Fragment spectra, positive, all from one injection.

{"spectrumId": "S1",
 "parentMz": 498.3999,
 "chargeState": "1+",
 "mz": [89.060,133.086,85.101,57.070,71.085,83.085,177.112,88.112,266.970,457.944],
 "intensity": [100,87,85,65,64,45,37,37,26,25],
 "ann": ["C4H9O2+","C6H13O3+","C6H13+","C4H9+","C5H11+","C6H11+","C8H17O4+","","",""]}
Interpretation: Ion formula probably C25H56NO8+. Estimated probability 0.85. Retention 2.3 min. Energy setting: 30.

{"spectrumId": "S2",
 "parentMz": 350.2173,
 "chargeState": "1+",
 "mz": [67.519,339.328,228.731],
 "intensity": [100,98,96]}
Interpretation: The ion is C16H32NO7+. This scan alone may not settle the call. Some main peaks are unassigned, so the spectrum may be mixed. Retention 2.3 min. Energy setting: 30.

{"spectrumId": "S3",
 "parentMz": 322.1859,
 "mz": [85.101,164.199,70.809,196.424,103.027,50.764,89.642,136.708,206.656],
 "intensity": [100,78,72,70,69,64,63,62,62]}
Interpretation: Ion formula probably C14H28NO7+. This ion alone may not settle the call. Some main peaks are unassigned, so the spectrum may be mixed. Retention 2.3 min. Energy setting: 30.

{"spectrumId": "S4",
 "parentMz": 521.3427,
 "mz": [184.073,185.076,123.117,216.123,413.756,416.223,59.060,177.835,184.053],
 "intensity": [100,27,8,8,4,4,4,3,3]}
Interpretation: Tentatively the lipid LPC 18:2 (C26H50NO7P, [M+H]+). What was isolated is the M+1 isotope of that ion. Estimated probability 0.53. The spectrum may be mixed. Retention 2.3 min. Energy setting: 30.

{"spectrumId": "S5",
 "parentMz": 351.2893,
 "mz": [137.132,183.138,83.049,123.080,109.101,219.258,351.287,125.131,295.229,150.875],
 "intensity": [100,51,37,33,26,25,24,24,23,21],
 "ann": ["C10H17+","C11H19O2+","C5H7O+","C8H11O+","C8H13+","","C22H39O3+ (precursor)","","",""]}
Interpretation: Ion formula probably C22H39O3+. This scan alone may not settle the call. Estimated probability 0.80. The spectrum may be mixed. Retention 2.3 min. Energy setting: 30.

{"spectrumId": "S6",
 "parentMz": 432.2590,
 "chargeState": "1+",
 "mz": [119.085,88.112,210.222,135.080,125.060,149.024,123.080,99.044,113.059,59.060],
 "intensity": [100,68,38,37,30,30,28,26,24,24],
 "ann": ["C9H11+","","C14H28N+","C9H11O+","C7H9O2+","C8H5O3+","C8H11O+","C5H7O2+","C6H9O2+",""]}
Interpretation: Ion formula probably C21H38NO8+. The call may need more than this one scan. Estimated probability 0.53. The spectrum may be mixed. Retention 2.3 min. Energy setting: 30.

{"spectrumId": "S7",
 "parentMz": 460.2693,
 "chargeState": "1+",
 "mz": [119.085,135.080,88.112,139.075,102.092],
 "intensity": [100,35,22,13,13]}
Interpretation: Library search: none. No formula scored well. Low-mass fragments fit 135.080 C9H11O+, 119.085 C9H11+, 102.092 C5H12NO+, 88.112 C5H14N+. The spectrum may be mixed. Retention 2.3 min. Energy setting: 30.

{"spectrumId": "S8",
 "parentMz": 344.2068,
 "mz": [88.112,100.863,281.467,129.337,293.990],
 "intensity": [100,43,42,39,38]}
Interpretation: Ion formula probably C17H30NO6+. This ion alone may not settle the call. Some main peaks are unassigned, so the spectrum may be mixed. The spectrum may be mixed. Retention 2.3 min. Energy setting: 30.

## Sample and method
Source: Caenorhabditis elegans
Instrument: Thermo Orbitrap ID-X Tribrid
Material: whole worms (day 1 adults)
Genotype: osm-8(dr170) mutant
Time: day 1 adult
Method: positive mode lipidomics, C18
Medium: NGM plates with OP50, 51 mM NaCl
Run details: sample source: C.Elegans tissue
Data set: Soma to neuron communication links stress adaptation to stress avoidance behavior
